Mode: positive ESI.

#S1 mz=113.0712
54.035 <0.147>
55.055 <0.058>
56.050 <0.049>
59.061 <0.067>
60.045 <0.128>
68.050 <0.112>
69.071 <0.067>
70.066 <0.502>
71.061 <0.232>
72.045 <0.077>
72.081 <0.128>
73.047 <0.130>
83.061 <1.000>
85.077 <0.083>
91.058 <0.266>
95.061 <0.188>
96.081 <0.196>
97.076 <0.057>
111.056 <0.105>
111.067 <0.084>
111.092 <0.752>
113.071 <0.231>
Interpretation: Fragments with one fitting formula: 111.056 C5H7N2O+, 97.076 C5H9N2+, 95.061 C5H7N2+, 85.077 C4H9N2+, 83.061 C4H7N2+, 72.045 C3H6NO+, 71.061 C3H7N2+, 70.066 C4H8N+, 69.071 C5H9+, 68.050 C4H6N+, 60.045 C2H6NO+, 59.061 C2H7N2+. Commonly read as 70.066 (proline immonium), though other structures fit. No formula scored well. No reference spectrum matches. Observed at 18.1 min.

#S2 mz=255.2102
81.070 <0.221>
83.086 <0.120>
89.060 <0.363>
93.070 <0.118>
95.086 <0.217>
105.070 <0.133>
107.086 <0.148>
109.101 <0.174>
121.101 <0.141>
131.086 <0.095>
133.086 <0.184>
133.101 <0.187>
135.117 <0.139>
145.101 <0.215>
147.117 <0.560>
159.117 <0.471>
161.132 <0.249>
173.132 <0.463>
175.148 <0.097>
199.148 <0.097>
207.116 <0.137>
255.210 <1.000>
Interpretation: Fragments with one fitting formula: 135.117 C10H15+, 131.086 C10H11+, 121.101 C9H13+, 109.101 C8H13+, 107.086 C8H11+, 105.070 C8H9+, 95.086 C7H11+, 93.070 C7H9+, 83.086 C6H11+, 81.070 C6H9+. No formula scored well. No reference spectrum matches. Observed at 18.2 min.

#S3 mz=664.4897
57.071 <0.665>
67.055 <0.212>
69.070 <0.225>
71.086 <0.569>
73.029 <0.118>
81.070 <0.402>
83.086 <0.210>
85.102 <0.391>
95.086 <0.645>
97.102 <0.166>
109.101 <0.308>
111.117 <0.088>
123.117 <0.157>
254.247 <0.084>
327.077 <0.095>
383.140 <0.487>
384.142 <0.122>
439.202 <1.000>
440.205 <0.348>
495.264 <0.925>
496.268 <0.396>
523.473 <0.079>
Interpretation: Fragments with one fitting formula: 123.117 C9H15+, 111.117 C8H15+, 109.101 C8H13+, 97.102 C7H13+, 95.086 C7H11+, 85.102 C6H13+, 83.086 C6H11+, 81.070 C6H9+, 73.029 C3H5O2+, 71.086 C5H11+, 69.070 C5H9+, 67.055 C5H7+. No formula scored well. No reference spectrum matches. Observed at 18.1 min.

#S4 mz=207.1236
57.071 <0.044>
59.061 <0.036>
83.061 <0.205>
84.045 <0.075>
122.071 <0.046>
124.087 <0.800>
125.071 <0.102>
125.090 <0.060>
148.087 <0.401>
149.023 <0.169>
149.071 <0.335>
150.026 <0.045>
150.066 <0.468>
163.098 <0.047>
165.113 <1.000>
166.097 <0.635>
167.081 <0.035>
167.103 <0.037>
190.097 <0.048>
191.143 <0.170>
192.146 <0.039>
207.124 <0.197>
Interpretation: Fragments with one fitting formula: 125.071 C6H9N2O+, 124.087 C6H10N3+, 84.045 C4H6NO+, 83.061 C4H7N2+. No formula scored well. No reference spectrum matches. Observed at 18.3 min.

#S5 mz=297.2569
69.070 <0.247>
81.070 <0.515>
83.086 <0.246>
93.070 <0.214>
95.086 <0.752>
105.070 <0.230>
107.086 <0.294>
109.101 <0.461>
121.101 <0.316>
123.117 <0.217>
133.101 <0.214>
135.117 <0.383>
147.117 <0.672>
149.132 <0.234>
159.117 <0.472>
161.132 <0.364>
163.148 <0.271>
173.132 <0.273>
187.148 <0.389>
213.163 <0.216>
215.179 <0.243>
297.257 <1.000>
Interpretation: Fragments with one fitting formula: 173.132 C13H17+, 135.117 C10H15+, 133.101 C10H13+, 123.117 C9H15+, 121.101 C9H13+, 109.101 C8H13+, 107.086 C8H11+, 105.070 C8H9+, 95.086 C7H11+, 93.070 C7H9+, 83.086 C6H11+, 81.070 C6H9+, 69.070 C5H9+. No formula scored well. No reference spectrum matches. Observed at 18.1 min.

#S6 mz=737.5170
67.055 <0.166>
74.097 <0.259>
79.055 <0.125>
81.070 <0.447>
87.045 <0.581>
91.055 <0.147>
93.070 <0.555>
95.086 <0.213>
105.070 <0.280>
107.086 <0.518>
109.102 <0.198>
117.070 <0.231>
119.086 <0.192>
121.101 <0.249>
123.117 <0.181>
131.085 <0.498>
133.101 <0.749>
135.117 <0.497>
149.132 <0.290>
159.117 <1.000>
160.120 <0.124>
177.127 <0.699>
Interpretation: Fragments with one fitting formula: 133.101 C10H13+, 131.085 C10H11+, 123.117 C9H15+, 121.101 C9H13+, 119.086 C9H11+, 117.070 C9H9+, 109.102 C8H13+, 107.086 C8H11+, 105.070 C8H9+, 95.086 C7H11+, 93.070 C7H9+, 91.055 C7H7+, 87.045 C4H7O2+, 81.070 C6H9+, 79.055 C6H7+, 74.097 C4H12N+, 67.055 C5H7+. No formula scored well. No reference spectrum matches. Observed at 18.1 min.

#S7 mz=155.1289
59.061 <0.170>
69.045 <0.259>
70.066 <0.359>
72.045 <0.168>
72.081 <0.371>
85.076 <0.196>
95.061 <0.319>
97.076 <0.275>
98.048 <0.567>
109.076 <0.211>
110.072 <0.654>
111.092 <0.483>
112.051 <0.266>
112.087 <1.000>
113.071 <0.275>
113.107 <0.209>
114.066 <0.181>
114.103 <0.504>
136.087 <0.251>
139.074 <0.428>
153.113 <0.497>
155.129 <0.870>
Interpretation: Fragments with one fitting formula: 114.103 C5H12N3+, 113.107 C6H13N2+, 112.087 C5H10N3+, 111.092 C6H11N2+, 110.072 C5H8N3+, 109.076 C6H9N2+, 97.076 C5H9N2+, 95.061 C5H7N2+, 85.076 C4H9N2+, 72.081 C4H10N+, 70.066 C4H8N+, 69.045 C3H5N2+, 59.061 C2H7N2+. Commonly read as 110.072 (histidine immonium), 70.066 (proline immonium), though other structures fit. No formula scored well. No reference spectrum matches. Observed at 18.2 min.

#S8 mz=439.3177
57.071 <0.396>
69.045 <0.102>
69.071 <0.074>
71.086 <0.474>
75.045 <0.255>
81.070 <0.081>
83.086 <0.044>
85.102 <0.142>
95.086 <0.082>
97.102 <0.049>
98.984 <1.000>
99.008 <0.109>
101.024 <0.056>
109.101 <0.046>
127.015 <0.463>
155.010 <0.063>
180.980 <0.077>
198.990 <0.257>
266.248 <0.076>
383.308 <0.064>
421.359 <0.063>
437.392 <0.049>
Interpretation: Fragments with one fitting formula: 101.024 C4H5O3+, 99.008 C4H3O3+, 95.086 C7H11+, 85.102 C6H13+, 81.070 C6H9+, 75.045 C3H7O2+, 71.086 C5H11+, 69.071 C5H9+, 69.045 C3H5N2+. No formula scored well. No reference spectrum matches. Observed at 18.1 min.

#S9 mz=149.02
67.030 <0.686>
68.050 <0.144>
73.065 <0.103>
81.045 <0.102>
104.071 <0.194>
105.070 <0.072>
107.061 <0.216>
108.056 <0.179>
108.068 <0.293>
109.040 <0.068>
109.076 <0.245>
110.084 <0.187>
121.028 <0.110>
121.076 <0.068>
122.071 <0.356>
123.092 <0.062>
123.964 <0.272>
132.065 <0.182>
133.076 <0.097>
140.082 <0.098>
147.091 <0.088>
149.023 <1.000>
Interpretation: No formula scored well. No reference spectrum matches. Observed at 18.2 min.

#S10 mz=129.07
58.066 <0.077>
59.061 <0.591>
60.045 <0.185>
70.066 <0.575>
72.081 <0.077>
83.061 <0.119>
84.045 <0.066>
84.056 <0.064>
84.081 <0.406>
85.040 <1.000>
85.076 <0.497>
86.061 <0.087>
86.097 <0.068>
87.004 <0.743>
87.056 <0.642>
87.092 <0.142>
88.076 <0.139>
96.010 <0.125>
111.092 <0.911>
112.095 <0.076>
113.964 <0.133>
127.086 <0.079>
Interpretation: No formula scored well. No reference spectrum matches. Observed at 18.1 min.

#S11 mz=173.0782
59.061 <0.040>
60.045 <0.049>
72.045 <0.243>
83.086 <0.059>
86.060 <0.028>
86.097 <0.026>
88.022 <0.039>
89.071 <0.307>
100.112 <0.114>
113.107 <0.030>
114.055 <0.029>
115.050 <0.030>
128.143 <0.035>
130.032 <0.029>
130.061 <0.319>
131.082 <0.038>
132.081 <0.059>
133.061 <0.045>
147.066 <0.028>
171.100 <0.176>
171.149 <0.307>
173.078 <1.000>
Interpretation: Fragments with one fitting formula: 131.082 C5H11N2O2+, 115.050 C4H7N2O2+. No formula scored well. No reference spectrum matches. Observed at 18.1 min.

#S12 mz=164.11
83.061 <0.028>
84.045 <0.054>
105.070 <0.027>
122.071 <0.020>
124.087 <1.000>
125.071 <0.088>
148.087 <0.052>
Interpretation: No formula scored well. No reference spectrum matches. Observed at 18.1 min.

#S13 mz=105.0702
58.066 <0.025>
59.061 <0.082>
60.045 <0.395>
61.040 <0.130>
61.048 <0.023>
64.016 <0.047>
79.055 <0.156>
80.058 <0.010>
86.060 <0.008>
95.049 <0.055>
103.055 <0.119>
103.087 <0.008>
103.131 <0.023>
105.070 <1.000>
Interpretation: Fragments with one fitting formula: 103.055 C8H7+, 79.055 C6H7+. No formula scored well. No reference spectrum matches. Observed at 18.1 min.

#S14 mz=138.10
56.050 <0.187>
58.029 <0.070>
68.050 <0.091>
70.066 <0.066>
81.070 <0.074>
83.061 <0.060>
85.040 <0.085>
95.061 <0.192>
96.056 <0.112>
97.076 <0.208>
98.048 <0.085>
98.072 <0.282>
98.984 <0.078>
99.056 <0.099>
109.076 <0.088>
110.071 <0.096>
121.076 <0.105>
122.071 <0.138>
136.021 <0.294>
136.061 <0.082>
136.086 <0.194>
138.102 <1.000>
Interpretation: Fragments with one fitting formula: 70.066 C4H8N+. Commonly read as 70.066 (proline immonium), though other structures fit. No formula scored well. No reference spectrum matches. Observed at 18.1 min.

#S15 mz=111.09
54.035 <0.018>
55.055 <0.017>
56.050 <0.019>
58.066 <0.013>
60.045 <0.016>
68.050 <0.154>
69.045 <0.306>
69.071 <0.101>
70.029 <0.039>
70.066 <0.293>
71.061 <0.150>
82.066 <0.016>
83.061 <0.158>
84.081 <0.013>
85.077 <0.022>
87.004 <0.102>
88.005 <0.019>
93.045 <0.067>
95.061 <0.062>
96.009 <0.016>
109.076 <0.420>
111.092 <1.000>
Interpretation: Fragments with one fitting formula: 109.076 C6H9N2+. No formula scored well. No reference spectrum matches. Observed at 18.1 min.

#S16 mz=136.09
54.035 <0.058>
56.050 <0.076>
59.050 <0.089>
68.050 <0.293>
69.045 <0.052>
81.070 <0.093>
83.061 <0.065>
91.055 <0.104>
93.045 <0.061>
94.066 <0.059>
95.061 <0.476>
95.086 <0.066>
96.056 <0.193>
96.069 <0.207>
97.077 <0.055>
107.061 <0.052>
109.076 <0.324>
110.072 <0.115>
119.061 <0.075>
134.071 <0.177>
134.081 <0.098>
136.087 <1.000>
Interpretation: Fragments with one fitting formula: 95.086 C7H11+, 91.055 C7H7+, 81.070 C6H9+. Commonly read as 91.055 (benzyl or tropylium), though other structures fit. No formula scored well. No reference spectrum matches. Observed at 18.2 min.

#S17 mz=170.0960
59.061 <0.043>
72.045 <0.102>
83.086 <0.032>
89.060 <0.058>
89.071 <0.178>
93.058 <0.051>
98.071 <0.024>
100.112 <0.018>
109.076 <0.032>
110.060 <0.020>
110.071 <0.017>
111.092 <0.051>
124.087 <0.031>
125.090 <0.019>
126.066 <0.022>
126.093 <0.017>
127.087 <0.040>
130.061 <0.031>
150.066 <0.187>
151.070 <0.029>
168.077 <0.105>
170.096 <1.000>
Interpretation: No formula scored well. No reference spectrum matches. Observed at 18.3 min.

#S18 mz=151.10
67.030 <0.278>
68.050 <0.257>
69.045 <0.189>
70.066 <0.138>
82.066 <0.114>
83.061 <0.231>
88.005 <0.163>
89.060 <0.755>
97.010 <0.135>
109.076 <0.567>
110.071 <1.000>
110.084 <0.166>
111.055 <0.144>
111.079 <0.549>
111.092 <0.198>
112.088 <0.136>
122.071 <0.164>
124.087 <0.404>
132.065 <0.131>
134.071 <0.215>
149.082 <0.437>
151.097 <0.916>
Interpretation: Fragments with one fitting formula: 110.071 C5H8N3+, 109.076 C6H9N2+, 83.061 C4H7N2+, 82.066 C5H8N+, 70.066 C4H8N+, 69.045 C3H5N2+, 68.050 C4H6N+, 67.030 C3H3N2+. Commonly read as 110.071 (histidine immonium), though other structures fit. No formula scored well. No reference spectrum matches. Observed at 18.1 min.

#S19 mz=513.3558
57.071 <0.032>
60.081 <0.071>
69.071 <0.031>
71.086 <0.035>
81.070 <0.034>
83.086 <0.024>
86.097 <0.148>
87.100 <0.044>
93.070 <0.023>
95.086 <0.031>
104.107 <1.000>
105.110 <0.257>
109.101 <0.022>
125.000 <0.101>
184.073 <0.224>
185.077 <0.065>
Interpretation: Fragments with one fitting formula: 104.107 C5H14NO+, 86.097 C5H12N+, 60.081 C3H10N+. Commonly read as 104.107 (choline), though other structures fit. No formula scored well. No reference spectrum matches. Observed at 18.1 min.

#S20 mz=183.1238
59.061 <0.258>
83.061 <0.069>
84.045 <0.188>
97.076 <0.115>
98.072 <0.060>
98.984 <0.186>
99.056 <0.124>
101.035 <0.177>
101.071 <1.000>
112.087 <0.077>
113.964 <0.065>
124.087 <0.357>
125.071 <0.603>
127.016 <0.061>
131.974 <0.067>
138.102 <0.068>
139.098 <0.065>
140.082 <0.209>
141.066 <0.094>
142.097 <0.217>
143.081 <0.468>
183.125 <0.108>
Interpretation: Fragments with one fitting formula: 125.071 C6H9N2O+, 124.087 C6H10N3+, 112.087 C5H10N3+, 101.071 C4H9N2O+, 99.056 C4H7N2O+, 98.072 C4H8N3+, 97.076 C5H9N2+, 84.045 C4H6NO+, 83.061 C4H7N2+, 59.061 C2H7N2+. Commonly read as 84.045 (glutamate or glutamine fragment), though other structures fit. No formula scored well. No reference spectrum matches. Observed at 18.1 min.

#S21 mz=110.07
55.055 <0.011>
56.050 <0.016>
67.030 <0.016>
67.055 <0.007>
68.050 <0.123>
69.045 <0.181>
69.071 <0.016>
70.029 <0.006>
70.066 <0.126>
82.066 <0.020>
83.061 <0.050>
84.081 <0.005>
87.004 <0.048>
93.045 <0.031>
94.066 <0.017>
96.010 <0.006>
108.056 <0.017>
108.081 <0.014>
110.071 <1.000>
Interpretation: Fragments with one fitting formula: 108.056 C5H6N3+, 93.045 C5H5N2+, 83.061 C4H7N2+, 82.066 C5H8N+, 69.045 C3H5N2+, 68.050 C4H6N+, 67.030 C3H3N2+. No formula scored well. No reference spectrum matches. Observed at 18.3 min.

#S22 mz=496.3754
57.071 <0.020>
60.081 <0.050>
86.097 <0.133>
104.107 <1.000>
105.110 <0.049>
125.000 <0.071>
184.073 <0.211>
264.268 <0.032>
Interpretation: Fragments with one fitting formula: 104.107 C5H14NO+, 86.097 C5H12N+. Commonly read as 104.107 (choline), though other structures fit. No formula scored well. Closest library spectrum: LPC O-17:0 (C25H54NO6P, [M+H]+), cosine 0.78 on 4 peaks; too weak to name it. Observed at 18.2 min.

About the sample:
Sample origin: Nostoc punctiforme
MS platform: Q Exactive
Preparation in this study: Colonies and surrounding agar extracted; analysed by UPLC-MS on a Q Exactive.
Run details: strain: ATCC 29133 (PCC 73102); medium: BG11 agar (with nitrogen); genotype: pks2 knockout; extract: colony and surrounding agar
Project: Nostoc punctiforme ATCC 29133
